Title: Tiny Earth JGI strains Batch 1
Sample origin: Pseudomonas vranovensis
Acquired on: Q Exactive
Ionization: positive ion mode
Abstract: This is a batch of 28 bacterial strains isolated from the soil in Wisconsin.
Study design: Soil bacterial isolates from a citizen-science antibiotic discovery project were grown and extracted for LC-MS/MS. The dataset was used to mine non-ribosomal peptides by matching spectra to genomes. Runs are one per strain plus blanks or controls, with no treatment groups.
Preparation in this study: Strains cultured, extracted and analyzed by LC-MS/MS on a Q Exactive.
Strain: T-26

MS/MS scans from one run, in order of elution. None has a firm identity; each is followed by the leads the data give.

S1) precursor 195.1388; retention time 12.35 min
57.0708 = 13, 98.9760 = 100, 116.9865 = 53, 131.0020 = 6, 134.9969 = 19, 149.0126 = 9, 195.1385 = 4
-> Tentative composition C12H19O2+. Much of the strong signal is not assigned to this ion.

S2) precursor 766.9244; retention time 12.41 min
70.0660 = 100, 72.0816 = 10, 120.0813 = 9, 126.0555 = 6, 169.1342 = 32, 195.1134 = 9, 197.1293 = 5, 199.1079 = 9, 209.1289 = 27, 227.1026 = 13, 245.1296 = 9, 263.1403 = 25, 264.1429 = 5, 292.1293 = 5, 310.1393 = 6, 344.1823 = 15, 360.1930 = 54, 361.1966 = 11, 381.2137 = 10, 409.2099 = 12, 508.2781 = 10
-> Fragments with one fitting formula: 169.1342 C9H17N2O+, 126.0555 C6H8NO2+, 120.0813 C8H10N+.

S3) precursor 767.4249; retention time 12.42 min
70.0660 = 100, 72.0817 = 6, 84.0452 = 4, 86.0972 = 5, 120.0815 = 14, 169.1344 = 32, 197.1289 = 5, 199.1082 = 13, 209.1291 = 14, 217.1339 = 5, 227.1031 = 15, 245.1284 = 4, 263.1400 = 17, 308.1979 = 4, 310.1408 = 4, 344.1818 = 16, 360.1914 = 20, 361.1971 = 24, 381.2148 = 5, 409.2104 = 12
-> Fragments with one fitting formula: 169.1344 C9H17N2O+, 120.0815 C8H10N+, 86.0972 C5H12N+.

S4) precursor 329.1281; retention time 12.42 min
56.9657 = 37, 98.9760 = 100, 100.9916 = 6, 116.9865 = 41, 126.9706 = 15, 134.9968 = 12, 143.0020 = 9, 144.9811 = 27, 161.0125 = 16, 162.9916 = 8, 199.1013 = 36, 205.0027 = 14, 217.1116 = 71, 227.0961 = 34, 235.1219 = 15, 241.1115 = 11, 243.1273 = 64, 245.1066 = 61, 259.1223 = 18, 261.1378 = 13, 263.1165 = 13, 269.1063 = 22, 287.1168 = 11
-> Reads as calcium adduct ion (CaC14H25O6+).

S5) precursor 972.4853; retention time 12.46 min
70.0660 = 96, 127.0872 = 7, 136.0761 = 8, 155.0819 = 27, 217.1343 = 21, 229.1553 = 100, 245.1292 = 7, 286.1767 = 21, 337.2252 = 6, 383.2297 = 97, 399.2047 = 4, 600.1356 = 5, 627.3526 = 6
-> Fragments with one fitting formula: 155.0819 C7H11N2O2+, 136.0761 C8H10NO+, 127.0872 C6H11N2O+.

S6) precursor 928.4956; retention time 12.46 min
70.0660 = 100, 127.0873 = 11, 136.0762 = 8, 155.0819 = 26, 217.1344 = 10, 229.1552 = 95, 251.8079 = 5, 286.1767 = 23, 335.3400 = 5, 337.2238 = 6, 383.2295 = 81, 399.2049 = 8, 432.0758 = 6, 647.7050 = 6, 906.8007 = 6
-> Fragments with one fitting formula: 155.0819 C7H11N2O2+, 136.0762 C8H10NO+, 127.0873 C6H11N2O+.

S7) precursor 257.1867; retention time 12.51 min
68.9631 = 5, 72.9121 = 4, 79.0552 = 5 <C6H7+>, 95.0865 = 7 <C7H11+>, 98.9761 = 7, 141.1390 = 10 <C8H17N2+>, 142.1231 = 59 <C8H16NO+>, 144.0450 = 63, 159.1494 = 9 <C8H19N2O+ (C5H6O2 lost)>, 217.1116 = 8, 239.1761 = 100 <C13H23N2O2+ (H2O lost)>, 257.1867 = 75 <C13H25N2O3+ (precursor)>
-> C13H25N2O3+; most likely C13H24N2O3 as [M+H]+. No structure assigned.

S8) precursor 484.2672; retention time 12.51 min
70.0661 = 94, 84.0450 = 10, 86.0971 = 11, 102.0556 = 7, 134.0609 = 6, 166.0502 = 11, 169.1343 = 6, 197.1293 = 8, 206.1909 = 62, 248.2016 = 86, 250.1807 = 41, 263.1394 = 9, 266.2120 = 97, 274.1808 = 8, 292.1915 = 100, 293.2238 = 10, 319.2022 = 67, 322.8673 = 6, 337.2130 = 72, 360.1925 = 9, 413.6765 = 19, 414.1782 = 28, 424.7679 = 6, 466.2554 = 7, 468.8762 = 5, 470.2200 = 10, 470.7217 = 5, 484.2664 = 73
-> Fragments with one fitting formula: 169.1343 C9H17N2O+, 102.0556 C4H8NO2+, 86.0971 C5H12N+, 84.0450 C4H6NO+.

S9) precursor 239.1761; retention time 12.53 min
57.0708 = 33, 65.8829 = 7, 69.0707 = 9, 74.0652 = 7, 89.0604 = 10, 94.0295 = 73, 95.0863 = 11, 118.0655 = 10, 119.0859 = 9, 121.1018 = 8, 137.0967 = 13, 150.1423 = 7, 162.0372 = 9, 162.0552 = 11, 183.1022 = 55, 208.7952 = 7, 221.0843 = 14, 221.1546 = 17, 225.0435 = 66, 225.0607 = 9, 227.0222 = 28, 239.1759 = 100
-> Ion formula C13H23N2O2+; adduct and structure open. This ion alone may not settle the call.

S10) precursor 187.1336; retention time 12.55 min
57.0708 = 21 <C4H9+>, 67.0552 = 5 <C5H7+>, 71.0137 = 11 <C3H3O2+>, 81.0707 = 8 <C6H9+>, 99.0448 = 5 <C5H7O2+ (C5H12O lost)>, 109.1018 = 5 <C8H13+ (C2H6O3 lost)>, 113.0604 = 5 <C6H9O2+ (C4H10O lost)>, 122.9426 = 5, 127.1124 = 13 <C8H15O+ (C2H4O2 lost)>, 169.1228 = 100 <C10H17O2+ (H2O lost)>, 187.1334 = 36 <C10H19O3+ (precursor)>
-> Tentatively 3-oxodecanoic acid, CCCCCCCC(=O)CC(=O)O (C10H18O3, [M+H]+).
Structure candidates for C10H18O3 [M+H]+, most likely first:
3-oxodecanoic acid, CCCCCCCC(=O)CC(=O)O 67%
none of these 33%

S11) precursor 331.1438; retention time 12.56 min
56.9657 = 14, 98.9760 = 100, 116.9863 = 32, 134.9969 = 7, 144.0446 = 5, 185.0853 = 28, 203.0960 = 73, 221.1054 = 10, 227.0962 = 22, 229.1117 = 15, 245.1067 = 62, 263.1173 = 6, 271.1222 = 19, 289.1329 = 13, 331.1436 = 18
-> Reads as calcium adduct ion (CaC14H27O6+).

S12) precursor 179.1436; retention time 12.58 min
57.0344 = 16 <C3H5O+>, 79.0550 = 8 <C6H7+>, 81.0706 = 19 <C6H9+ (C6H10O lost)>, 91.0549 = 10 <C7H7+ (C5H12O lost)>, 93.0706 = 14 <C7H9+ (C5H10O lost)>, 95.0862 = 32 <C7H11+ (C5H8O lost)>, 104.9640 = 19, 105.0705 = 50 <C8H9+ (C4H10O lost)>, 107.0860 = 8 <C8H11+ (C4H8O lost)>, 109.0654 = 16 <C7H9O+ (C5H10 lost)>, 115.0246 = 8, 119.0195 = 19, 119.0861 = 28 <C9H11+ (C3H8O lost)>, 121.1018 = 12 <C9H13+ (C3H6O lost)>, 132.9586 = 25, 133.0350 = 62, 133.0652 = 70, 133.1016 = 18 <C10H13+ (C2H6O lost)>, 135.1172 = 22 <C10H15+ (C2H4O lost)>, 137.0962 = 7 <C9H13O+ (C3H6 lost)>, 146.9743 = 7, 150.9692 = 18, 151.0455 = 15, 151.0758 = 24, 161.0965 = 23, 161.1328 = 69 <C12H17+ (H2O lost)>, 164.9852 = 11, 179.1435 = 100 <C12H19O+ (precursor)>
-> Ion formula C12H19O+; adduct and structure open.

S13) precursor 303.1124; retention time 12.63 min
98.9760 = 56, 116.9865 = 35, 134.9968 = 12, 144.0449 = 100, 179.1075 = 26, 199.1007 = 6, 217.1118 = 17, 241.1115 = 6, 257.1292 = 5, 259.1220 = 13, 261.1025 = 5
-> Mass differences fit CO2 to 259.1220, C3H2O3 to 217.1118.

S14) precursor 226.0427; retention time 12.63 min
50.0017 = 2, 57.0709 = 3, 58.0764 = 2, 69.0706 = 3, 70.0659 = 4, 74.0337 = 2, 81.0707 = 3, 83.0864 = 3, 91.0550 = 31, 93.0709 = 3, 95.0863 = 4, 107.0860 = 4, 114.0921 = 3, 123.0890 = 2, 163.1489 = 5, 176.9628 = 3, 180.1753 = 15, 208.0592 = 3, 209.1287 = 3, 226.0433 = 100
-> No annotation.

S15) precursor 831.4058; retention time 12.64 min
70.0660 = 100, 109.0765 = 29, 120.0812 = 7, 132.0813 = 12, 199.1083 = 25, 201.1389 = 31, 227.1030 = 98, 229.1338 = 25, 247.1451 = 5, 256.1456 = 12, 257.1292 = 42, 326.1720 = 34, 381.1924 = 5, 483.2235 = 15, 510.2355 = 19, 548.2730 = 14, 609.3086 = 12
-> Fragments with one fitting formula: 132.0813 C9H10N+, 120.0812 C8H10N+, 109.0765 C6H9N2+.

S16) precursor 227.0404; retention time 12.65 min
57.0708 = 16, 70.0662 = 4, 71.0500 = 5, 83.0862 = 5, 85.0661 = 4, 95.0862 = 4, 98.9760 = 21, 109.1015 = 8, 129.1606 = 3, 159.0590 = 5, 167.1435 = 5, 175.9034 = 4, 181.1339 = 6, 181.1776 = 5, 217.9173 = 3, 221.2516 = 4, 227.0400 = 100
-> Unknown.

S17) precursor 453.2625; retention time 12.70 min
57.0344 = 5 <C3H5O+>, 57.0708 = 15 <C4H9+>, 67.0551 = 4 <C5H7+>, 69.0708 = 11 <C5H9+>, 71.0864 = 12 <C5H11+>, 81.0707 = 14 <C6H9+>, 83.0863 = 8 <C6H11+>, 85.1019 = 8 <C6H13+>, 95.0862 = 16 <C7H11+>, 97.1018 = 6 <C7H13+>, 98.9849 = 12 <H4O4P+>, 109.1019 = 7 <C8H13+>, 123.1175 = 6 <C9H15+>, 137.0002 = 5 <C3H6O4P+>, 155.0108 = 47 <C3H8O5P+>, 299.2589 = 100 <C18H35O3+>, 435.2521 = 13 <C21H40O7P+ (H2O lost)>
-> Tentative composition C21H42O8P+. Class: Glycerophospholipids.

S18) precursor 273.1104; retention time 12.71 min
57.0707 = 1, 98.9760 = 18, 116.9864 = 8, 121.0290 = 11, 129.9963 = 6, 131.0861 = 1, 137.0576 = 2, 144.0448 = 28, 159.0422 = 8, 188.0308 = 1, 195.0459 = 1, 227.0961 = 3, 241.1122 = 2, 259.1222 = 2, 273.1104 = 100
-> Tentative composition C14H18NaO4+. This ion alone may not settle the call.

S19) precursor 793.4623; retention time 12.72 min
70.0660 = 46 <C4H8N+>, 72.0816 = 27 <C4H10N+>, 86.0971 = 5 <C5H12N+>, 126.0554 = 5 <C6H8NO2+>, 208.1448 = 11 <C11H18N3O+>, 236.1396 = 13 <C12H18N3O2+>, 263.1399 = 52 <C14H19N2O3+>, 335.2085 = 25, 360.1927 = 100 <C19H26N3O4+>
-> Tentative composition C41H61N8O8+.
